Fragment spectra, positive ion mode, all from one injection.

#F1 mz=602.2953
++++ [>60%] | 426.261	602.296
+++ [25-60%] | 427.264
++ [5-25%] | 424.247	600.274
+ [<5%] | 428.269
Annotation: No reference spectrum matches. Tentative formulas, best first: C30H45NNaO10+ 0.08. Precursor loses C6H8O6 to 426.261. Retention 2.9 min.

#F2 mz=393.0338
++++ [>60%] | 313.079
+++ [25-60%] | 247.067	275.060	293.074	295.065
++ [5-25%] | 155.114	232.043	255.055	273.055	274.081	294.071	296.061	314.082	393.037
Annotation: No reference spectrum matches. Tentative formulas, best first: C11H13N4O10S+ 0.15. Precursor loses SO3 to 313.079. Retention 2.9 min.

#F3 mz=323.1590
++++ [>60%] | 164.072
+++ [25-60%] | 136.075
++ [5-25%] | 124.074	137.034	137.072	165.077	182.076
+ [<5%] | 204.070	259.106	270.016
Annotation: Composition C16H23N2O5+; not identified further. A better scan would help confirm this. Retention 3.1 min.

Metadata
Source given for the study: animalia
Acquired on: maXis
Preparation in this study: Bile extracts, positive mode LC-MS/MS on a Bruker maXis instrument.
Material: bile
Method: positive mode LC-MS/MS, maXis
Data set: Bile Extracts from over 1600 animals Positive mode
MassIVE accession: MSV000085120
